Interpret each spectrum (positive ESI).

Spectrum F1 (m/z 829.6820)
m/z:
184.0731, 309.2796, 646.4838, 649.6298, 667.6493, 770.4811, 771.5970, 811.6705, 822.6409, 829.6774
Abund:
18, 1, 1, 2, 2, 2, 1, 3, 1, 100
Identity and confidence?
A weak lead: SM 42:2;O3, C47H93N2O7P, [M+H]+. Estimated probability 0.58. Retention 7.7 min.
Annotated peaks: 829.6774 C47H94N2O7P+ (precursor); 811.6705 C47H92N2O6P+; 649.6298 C46H81O+; 646.4838 C35H69NO7P+; 309.2796 C20H37O2+; 184.0731 C5H15NO4P+

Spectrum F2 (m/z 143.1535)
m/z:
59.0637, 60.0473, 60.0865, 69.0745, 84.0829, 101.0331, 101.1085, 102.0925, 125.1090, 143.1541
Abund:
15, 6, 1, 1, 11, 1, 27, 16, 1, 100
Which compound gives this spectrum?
Best ion formula, uncertain: C8H19N2+. The call may need more than this one scan. Retention 8.4 min.

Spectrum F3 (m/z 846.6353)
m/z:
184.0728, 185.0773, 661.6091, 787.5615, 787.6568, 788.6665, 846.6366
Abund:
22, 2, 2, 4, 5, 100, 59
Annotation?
Best ion formula, uncertain: C48H90NNaO7P+. Another ion of the same compound would help confirm this. Much of the strong signal is not assigned to this ion. Retention 7.9 min.

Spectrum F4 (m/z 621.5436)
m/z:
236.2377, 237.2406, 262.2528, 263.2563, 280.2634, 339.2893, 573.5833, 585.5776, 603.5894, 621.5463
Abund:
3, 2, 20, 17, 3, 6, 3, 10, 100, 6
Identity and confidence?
Best ion formula, uncertain: C39H73O5+. Much of the strong signal is not assigned to this ion. Retention 8.1 min.

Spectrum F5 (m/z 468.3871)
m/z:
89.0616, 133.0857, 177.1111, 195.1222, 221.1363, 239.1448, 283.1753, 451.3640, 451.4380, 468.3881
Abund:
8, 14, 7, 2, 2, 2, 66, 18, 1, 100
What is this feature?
Tentatively Hexaethylene glycol monododecyl ether, CCCCCCCCCCCCOCCOCCOCCOCCOCCOCCO or a related isomer (C24H50O7, [M+NH4]+). Estimated probability 0.51. Retention 8.2 min.
Annotated peaks: 468.3881 C24H54NO7+ (precursor); 451.3640 C24H51O7+; 283.1753 C12H27O7+
Candidates for C24H50O7 [M+NH4]+, with the chance of each: Hexaethylene glycol monododecyl ether, CCCCCCCCCCCCOCCOCCOCCOCCOCCOCCO: 0.29; CCCCCCCCCCC(C)OCCOCCOCCOCCOCCOCCO (in silico): 0.04; CCCCCCCC(CCCC)OCCOCCOCCOCCOCCOCCO: 0.03; other: 0.64

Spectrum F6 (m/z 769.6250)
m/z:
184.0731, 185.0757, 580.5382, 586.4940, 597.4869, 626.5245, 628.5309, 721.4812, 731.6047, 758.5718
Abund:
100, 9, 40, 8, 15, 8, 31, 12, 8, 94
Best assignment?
A weak lead: SM 39:3;O2, C44H85N2O6P, [M+H]+. Retention 6.6 min.

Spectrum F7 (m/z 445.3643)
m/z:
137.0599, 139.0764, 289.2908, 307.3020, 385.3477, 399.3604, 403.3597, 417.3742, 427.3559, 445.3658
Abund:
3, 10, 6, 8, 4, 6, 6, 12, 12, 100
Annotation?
Best ion formula, uncertain: C29H49O3+. A better scan would help confirm this. Estimated probability 0.83. Retention 6.5 min.
Annotated peaks: 445.3658 C29H49O3+ (precursor); 427.3559 C29H47O2+; 417.3742 C28H49O2+; 403.3597 C27H47O2+; 399.3604 C28H47O+; 385.3477 C27H45O+; 289.2908 C21H37+; 139.0764 C8H11O2+; 137.0599 C8H9O2+
Candidates for C29H48O3 [M+H]+, with the chance of each: CC(=O)Oc1cc(C)c2c(c1)CCC(C)(CCCC(C)CCCC(C)CCCC(C)C)O2: 0.07; CC(=CCC1=C(C)C(=O)C2(C)OC2(C)C1=O)CCCC(C)CCCC(C)CCCC(C)C: 0.03; other: 0.90

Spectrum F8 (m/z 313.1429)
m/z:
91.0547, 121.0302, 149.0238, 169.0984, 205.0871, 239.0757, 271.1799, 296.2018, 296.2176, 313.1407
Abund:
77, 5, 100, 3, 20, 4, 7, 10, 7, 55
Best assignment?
Ranked ion formulas (unconfirmed): C19H21O4+ (51% of fragment height). Under C19H21O4+: assigned ions: 205.0871 C12H13O3+, 149.0238 C8H5O3+, 91.0547 C7H7+. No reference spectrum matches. Retention 8.3 min.

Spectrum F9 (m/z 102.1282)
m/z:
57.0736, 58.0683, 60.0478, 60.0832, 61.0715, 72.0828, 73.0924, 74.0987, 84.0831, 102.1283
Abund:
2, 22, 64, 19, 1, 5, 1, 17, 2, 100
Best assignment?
Best ion formula, uncertain: C6H16N+. Much of the strong signal is not assigned to this ion. Retention 8.5 min.

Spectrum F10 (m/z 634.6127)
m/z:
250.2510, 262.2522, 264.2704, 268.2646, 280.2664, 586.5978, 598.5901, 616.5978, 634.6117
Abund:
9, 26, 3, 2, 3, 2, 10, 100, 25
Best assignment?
Composition C41H80NO3+; not identified further. A better scan would help confirm this. Retention 8.3 min.

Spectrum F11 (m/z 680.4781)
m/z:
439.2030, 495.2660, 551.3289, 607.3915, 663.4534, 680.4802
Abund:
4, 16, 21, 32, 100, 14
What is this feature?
[M+NH4]+ of C42H63O4P; probably Tris(2,4-di-tert-butylphenyl)phosphate, CC(C)(C)c1ccc(OP(=O)(Oc2ccc(C(C)(C)C)cc2C(C)(C)C)Oc2ccc(C(C)(C)C)cc2C(C)(C)C)c(C(C)(C)C)c1 or a near isomer. Class: Organic phosphoric acids and derivatives. Estimated probability 0.78. Retention 7.6 min.
Annotated peaks: 680.4802 C42H67NO4P+ (precursor); 663.4534 C42H64O4P+; 607.3915 C38H56O4P+; 551.3289 C34H48O4P+; 495.2660 C30H40O4P+
Candidates for C42H63O4P [M+NH4]+, with the chance of each: Tris(2,4-di-tert-butylphenyl)phosphate, CC(C)(C)c1ccc(OP(=O)(Oc2ccc(C(C)(C)C)cc2C(C)(C)C)Oc2ccc(C(C)(C)C)cc2C(C)(C)C)c(C(C)(C)C)c1: 0.46; tris(3,5-ditert-butylphenyl) phosphate, CC(C)(C)c1cc(OP(=O)(Oc2cc(C(C)(C)C)cc(C(C)(C)C)c2)Oc2cc(C(C)(C)C)cc(C(C)(C)C)c2)cc(C(C)(C)C)c1: 0.04; other: 0.50

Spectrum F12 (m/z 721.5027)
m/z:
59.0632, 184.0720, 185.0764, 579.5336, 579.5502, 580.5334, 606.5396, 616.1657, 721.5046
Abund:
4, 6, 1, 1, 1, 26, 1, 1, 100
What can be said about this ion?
Best ion formula, uncertain: C44H70N2O4P+. Another ion of the same compound would help confirm this. Retention 7.6 min.

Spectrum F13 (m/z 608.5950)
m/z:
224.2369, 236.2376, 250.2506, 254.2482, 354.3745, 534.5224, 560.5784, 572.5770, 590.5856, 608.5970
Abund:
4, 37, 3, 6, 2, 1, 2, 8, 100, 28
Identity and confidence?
A weak lead: Cer 39:1;O2, C39H77NO3, [M+H]+. Estimated probability 0.62. Retention 8.3 min.
Annotated peaks: 608.5970 C39H78NO3+ (precursor); 590.5856 C39H76NO2+; 572.5770 C39H74NO+; 254.2482 C16H32NO+; 236.2376 C16H30N+

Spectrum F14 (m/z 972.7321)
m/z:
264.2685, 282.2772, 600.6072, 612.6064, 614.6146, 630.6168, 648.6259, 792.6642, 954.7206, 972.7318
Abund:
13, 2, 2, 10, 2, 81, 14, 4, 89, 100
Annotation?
A weak lead: Hex2Cer 42:2;O2, C54H101NO13, [M+H]+. Estimated probability 0.58. Retention 7.7 min.
Annotated peaks: 972.7318 C54H102NO13+ (precursor); 954.7206 C54H100NO12+; 630.6168 C42H80NO2+; 612.6064 C42H78NO+; 264.2685 C18H34N+

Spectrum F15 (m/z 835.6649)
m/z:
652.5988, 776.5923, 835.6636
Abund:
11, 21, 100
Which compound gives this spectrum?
C47H93N2NaO6P+; most likely C47H93N2O6P as [M+Na]+. No structure assigned. Estimated probability 0.75. Retention 7.9 min.
Annotated peaks: 835.6636 C47H93N2NaO6P+ (precursor); 776.5923 C44H84NNaO6P+

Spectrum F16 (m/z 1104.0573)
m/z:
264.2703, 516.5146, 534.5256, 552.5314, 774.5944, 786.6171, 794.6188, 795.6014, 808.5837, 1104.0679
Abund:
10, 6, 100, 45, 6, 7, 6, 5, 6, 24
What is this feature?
Best ion formula, uncertain: C70H139N2O6+. Much of the strong signal is not assigned to this ion. Retention 7.2 min.

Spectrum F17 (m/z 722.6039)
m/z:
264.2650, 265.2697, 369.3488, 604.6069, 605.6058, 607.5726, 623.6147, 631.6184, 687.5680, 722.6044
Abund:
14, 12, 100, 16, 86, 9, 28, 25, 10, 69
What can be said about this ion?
Best ion formula, uncertain: C47H80NO4+. A better scan would help confirm this. Retention 8.5 min.

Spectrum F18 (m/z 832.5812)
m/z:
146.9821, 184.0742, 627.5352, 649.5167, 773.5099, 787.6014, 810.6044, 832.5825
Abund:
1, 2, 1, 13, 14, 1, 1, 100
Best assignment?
C46H84NNaO8P+; most likely C46H84NO8P as [M+Na]+. No structure assigned. Class: Glycerophospholipids. Estimated probability 0.80. Retention 7.1 min.
Annotated peaks: 832.5825 C46H84NNaO8P+ (precursor); 773.5099 C43H75NaO8P+; 146.9821 C2H5NaO4P+

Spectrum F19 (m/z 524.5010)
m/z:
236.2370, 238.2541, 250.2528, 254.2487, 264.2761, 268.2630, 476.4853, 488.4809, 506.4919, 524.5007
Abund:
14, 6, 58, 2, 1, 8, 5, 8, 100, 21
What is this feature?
A weak lead: Cer 33:1;O2, C33H65NO3, [M+H]+. Estimated probability 0.52. Retention 6.5 min.
Annotated peaks: 524.5007 C33H66NO3+ (precursor); 506.4919 C33H64NO2+; 488.4809 C33H62NO+; 476.4853 C32H62NO+; 268.2630 C17H34NO+; 250.2528 C17H32N+; 238.2541 C16H32N+; 236.2370 C16H30N+

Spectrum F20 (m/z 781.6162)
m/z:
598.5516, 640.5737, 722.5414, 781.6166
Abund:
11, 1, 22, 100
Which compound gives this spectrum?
Composition C43H87N2NaO6P+; not identified further. A better scan would help confirm this. Retention 7.3 min.

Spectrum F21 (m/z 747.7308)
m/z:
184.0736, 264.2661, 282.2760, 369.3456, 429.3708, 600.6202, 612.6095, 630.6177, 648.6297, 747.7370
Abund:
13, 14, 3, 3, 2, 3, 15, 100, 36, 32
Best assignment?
Ranked ion formulas (unconfirmed): C48H95N2O3+ (43% of fragment height). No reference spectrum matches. Retention 8.5 min.

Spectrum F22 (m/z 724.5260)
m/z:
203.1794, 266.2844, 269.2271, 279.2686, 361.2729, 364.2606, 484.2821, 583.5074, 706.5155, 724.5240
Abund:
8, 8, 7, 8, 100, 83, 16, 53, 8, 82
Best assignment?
A weak lead: PE O-36:5, C41H74NO7P, [M+H]+. Estimated probability 0.59. Retention 6.7 min.
Annotated peaks: 724.5240 C41H75NO7P+ (precursor); 706.5155 C41H73NO6P+; 583.5074 C39H67O3+; 484.2821 C25H43NO6P+; 364.2606 C18H39NO4P+; 361.2729 C23H37O3+; 279.2686 C19H35O+; 269.2271 C20H29+; 266.2844 C18H36N+; 203.1794 C15H23+

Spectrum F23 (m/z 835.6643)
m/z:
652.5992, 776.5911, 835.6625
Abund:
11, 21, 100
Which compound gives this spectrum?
C47H93N2NaO6P+; most likely C47H93N2O6P as [M+Na]+. No structure assigned. Estimated probability 0.75. Retention 8.1 min.
Annotated peaks: 835.6625 C47H93N2NaO6P+ (precursor); 776.5911 C44H84NNaO6P+; 652.5992 C42H79NNaO2+

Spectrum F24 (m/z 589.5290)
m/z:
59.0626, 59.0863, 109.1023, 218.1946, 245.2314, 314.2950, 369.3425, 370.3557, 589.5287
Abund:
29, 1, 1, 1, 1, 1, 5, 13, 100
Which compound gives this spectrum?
Composition C37H69N2O3+; not identified further. Another ion of the same compound would help confirm this. Retention 8.2 min.

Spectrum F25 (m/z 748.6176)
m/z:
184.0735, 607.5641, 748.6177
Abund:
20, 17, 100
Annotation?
C42H87NO7P+; most likely C42H86NO7P as [M+H]+. No structure assigned. Estimated probability 0.89. Retention 7.9 min.
Annotated peaks: 748.6177 C42H87NO7P+ (precursor); 607.5641 C39H75O4+; 184.0735 C5H15NO4P+

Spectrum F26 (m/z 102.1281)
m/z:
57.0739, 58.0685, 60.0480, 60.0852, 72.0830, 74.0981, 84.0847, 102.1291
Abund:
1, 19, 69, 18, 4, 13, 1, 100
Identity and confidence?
Best ion formula, uncertain: C6H16N+. Retention 8.1 min.

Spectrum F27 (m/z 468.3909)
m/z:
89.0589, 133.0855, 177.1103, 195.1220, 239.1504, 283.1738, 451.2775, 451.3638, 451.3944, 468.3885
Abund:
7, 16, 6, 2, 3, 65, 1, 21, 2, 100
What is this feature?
Composition C24H54NO7+; not identified further. Retention 7.8 min.

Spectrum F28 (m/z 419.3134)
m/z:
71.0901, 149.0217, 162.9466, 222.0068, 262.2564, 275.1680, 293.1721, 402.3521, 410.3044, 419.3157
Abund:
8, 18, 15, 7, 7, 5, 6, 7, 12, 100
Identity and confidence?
Composition C26H43O4+; not identified further. A better scan would help confirm this. Retention 7.8 min.

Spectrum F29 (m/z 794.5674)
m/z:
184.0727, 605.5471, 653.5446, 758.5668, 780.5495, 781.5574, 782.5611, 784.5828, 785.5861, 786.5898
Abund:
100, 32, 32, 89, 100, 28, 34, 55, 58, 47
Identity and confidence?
Composition C45H81NO8P+; not identified further. A better scan would help confirm this. Retention 6.5 min.

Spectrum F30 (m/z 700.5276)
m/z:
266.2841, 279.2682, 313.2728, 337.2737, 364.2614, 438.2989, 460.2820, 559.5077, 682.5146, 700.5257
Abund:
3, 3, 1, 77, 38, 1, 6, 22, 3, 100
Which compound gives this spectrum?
A weak lead: PE O-34:3, C39H74NO7P, [M+H]+. Estimated probability 0.58. Retention 6.8 min.
Annotated peaks: 700.5257 C39H75NO7P+ (precursor); 559.5077 C37H67O3+; 460.2820 C23H43NO6P+; 364.2614 C18H39NO4P+; 337.2737 C21H37O3+; 279.2682 C19H35O+

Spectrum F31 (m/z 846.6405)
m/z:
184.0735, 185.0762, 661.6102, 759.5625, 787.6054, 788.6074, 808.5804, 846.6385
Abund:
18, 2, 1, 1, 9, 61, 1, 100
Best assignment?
C50H89NO7P+; most likely C50H88NO7P as [M+H]+. No structure assigned. Estimated probability 0.82. Retention 7.2 min.
Annotated peaks: 846.6385 C50H89NO7P+ (precursor); 788.6074 C48H85O6P+•; 184.0735 C5H15NO4P+

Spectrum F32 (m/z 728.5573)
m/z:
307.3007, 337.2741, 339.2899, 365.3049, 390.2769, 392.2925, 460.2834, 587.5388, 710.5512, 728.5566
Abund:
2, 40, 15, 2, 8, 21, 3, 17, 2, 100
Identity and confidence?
A weak lead: PE O-36:3, C41H78NO7P, [M+H]+. Estimated probability 0.52. Retention 7.3 min.
Annotated peaks: 728.5566 C41H79NO7P+ (precursor); 710.5512 C41H77NO6P+; 587.5388 C39H71O3+; 460.2834 C23H43NO6P+; 392.2925 C20H43NO4P+; 390.2769 C20H41NO4P+; 365.3049 C23H41O3+; 339.2899 C21H39O3+; 337.2741 C21H37O3+; 307.3007 C21H39O+

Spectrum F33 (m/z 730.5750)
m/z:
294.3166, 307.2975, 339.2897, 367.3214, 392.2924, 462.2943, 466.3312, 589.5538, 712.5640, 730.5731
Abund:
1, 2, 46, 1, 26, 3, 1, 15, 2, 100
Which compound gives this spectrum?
A weak lead: PE O-36:2, C41H80NO7P, [M+H]+. Estimated probability 0.55. Retention 7.8 min.
Annotated peaks: 730.5731 C41H81NO7P+ (precursor); 589.5538 C39H73O3+; 392.2924 C20H43NO4P+; 339.2897 C21H39O3+

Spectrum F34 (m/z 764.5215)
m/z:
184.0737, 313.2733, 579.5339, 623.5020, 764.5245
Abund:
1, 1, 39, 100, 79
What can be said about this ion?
Composition C43H75NO8P+; not identified further. A better scan would help confirm this. Retention 6.3 min.

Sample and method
Organism: Homo sapiens
Material: postmortem serum
Clinical group: Sudden Infant Death Syndrome
Method: positive mode
Title: Metabolomics Workbench ST000673 - GNPS - Lipidomics in (SIDS) Sudden Infant Death Syndrome
